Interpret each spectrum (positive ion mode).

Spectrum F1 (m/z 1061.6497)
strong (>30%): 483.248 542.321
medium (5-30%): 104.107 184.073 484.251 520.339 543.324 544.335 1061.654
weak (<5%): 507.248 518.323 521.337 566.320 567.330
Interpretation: The ion is C52H100N2NaO14P2+. This ion alone may not settle the call. Much of the strong signal is not assigned to this ion. RT = 8.5 min

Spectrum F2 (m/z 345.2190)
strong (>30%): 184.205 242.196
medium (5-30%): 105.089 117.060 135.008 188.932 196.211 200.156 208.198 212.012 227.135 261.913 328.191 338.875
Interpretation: Neutral losses: NH3 to 328.191. Small ions: 105.089 C5H13O2+. Formula candidates: C20H29N2O3+ 0.17. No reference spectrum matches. RT = 8.3 min

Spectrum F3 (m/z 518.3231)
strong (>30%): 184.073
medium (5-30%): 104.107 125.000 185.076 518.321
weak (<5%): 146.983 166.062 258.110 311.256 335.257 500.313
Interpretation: Ion C26H49NO7P+, likely [M+H]+ of C26H48NO7P; structure open. Class: Glycerophospholipids. RT = 8.1 min.
Fragment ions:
518.321 = C26H49NO7P+ precursor
500.313 = C26H47NO6P+ (loss of H2O)
184.073 = C5H15NO4P+
125.000 = C2H6O4P+
104.107 = C5H14NO+

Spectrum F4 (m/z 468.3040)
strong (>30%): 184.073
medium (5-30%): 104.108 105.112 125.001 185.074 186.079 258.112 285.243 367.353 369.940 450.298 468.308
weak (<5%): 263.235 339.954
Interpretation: The ion is C22H47NO7P+. A better scan would help confirm this. RT = 7.9 min.
Fragment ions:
468.308 = C22H47NO7P+ precursor
450.298 = C22H45NO6P+ (loss of H2O)
285.243 = C17H33O3+
258.112 = C8H21NO6P+
184.073 = C5H15NO4P+
125.001 = C2H6O4P+
104.108 = C5H14NO+

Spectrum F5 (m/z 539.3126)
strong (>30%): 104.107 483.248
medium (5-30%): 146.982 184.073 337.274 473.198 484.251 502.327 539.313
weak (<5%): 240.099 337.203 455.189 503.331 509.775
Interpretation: Neutral losses: C4H8 to 483.248. Small ions: 104.107 C5H14NO+. Often a marker: 104.107 (choline); isomers are possible. No formula scored well. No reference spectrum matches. RT = 8.5 min

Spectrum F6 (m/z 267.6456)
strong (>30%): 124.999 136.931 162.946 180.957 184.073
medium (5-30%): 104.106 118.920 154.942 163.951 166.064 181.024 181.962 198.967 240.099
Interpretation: Reads as inorganic or metal-containing ion. A better scan would help confirm this. RT = 8.5 min

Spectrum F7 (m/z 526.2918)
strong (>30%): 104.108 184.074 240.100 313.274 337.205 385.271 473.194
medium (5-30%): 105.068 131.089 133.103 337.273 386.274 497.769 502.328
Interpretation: The ion is C27H45NO7P+. A better scan would help confirm this. RT = 8.5 min.
Fragment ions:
337.273 = C21H37O3+
313.274 = C19H37O3+
133.103 = C10H13+
104.108 = C5H14NO+

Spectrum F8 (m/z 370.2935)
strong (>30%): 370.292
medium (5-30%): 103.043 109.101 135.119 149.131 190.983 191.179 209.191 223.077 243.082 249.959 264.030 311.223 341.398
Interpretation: Tentative composition C21H40NO4+. Much of the strong signal is not assigned to this ion. RT = 7.9 min

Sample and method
Organism: Mus musculus
Acquired on: maXis
Preparation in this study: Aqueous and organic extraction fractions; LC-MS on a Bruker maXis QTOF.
Extract: aqueous
Dataset: Mouse dataset
Keywords: Mouse
